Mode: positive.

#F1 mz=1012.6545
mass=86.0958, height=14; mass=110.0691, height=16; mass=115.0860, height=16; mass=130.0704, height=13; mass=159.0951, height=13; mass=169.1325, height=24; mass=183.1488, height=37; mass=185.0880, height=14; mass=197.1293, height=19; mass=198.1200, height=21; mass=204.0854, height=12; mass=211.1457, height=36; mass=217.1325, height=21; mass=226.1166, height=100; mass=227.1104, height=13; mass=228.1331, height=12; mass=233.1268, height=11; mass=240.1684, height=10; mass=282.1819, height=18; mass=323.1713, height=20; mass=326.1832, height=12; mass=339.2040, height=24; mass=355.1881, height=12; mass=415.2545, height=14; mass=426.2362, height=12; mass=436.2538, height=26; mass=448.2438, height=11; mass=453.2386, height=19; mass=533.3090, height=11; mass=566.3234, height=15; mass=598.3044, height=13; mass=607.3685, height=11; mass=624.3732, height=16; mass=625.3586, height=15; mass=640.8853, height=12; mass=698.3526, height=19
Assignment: Fragments with one fitting formula: 115.0860 C5H11N2O+, 86.0958 C5H12N+. It comes off at 5.0 min.

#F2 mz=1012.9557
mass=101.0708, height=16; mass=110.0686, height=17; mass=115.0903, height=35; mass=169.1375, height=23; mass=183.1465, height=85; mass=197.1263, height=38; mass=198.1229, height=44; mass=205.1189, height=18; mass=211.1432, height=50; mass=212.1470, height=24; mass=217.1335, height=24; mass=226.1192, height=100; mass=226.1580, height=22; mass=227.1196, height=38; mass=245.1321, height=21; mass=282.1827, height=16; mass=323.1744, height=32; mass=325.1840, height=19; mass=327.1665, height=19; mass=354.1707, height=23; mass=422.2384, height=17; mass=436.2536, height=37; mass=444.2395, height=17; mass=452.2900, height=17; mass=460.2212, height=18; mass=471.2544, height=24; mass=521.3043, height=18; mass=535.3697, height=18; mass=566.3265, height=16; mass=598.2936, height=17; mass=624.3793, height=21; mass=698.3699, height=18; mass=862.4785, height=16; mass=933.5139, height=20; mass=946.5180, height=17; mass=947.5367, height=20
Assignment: Fragments with one fitting formula: 101.0708 C4H9N2O+. It comes off at 5.1 min.

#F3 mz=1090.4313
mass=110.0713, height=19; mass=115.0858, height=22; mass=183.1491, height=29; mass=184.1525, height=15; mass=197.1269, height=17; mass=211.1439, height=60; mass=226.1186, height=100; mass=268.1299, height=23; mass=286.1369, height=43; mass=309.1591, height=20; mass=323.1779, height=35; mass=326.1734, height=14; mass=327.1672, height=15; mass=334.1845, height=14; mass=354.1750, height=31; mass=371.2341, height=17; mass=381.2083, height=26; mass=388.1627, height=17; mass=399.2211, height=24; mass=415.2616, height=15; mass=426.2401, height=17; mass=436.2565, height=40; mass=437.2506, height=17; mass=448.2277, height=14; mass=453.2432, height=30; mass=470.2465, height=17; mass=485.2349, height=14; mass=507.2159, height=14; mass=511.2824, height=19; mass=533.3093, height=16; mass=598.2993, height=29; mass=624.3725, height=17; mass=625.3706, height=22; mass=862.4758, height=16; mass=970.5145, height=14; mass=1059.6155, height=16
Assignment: Fragments with one fitting formula: 115.0858 C5H11N2O+, 110.0713 C5H8N3+. Often a marker: 110.0713 (histidine immonium); isomers are possible. It comes off at 5.2 min.

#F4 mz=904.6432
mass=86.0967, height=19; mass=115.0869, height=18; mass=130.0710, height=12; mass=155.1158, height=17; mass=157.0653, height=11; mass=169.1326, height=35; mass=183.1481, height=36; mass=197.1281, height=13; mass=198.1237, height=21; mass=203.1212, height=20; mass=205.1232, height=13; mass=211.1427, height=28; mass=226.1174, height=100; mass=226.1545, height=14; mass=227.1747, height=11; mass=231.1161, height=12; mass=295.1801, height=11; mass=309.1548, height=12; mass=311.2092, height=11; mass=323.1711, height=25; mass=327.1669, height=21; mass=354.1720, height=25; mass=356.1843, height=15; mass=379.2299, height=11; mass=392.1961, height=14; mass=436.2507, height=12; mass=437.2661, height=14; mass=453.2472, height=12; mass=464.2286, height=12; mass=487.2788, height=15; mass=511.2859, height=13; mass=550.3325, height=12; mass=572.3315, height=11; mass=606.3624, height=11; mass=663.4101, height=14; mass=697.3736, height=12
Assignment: Fragments with one fitting formula: 115.0869 C5H11N2O+, 86.0967 C5H12N+. Often a marker: 86.0967 (leucine or isoleucine immonium); isomers are possible. It comes off at 5.2 min.

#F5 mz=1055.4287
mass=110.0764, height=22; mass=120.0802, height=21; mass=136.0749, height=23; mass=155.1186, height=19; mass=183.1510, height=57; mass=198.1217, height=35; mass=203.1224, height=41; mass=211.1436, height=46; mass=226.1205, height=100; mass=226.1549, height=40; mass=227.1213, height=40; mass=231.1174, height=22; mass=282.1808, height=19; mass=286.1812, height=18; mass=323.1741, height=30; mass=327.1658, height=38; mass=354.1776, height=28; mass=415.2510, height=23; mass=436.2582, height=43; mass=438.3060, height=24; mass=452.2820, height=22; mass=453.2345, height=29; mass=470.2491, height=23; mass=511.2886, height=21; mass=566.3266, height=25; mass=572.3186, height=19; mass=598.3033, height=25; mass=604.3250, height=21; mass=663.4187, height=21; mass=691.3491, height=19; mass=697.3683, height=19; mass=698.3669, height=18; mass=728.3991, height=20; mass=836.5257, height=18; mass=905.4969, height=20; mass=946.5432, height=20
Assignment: Fragments with one fitting formula: 155.1186 C8H15N2O+, 120.0802 C8H10N+. Often a marker: 120.0802 (phenylalanine immonium); isomers are possible. It comes off at 5.2 min.

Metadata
Species: Homo sapiens
Instrument: maXis
Run details: method: positive ESI, C18 RP-UPLC, maXis Impact, 5 uL injection; material: breast milk; extract: methanol-water (4:1); clinical group: healthy
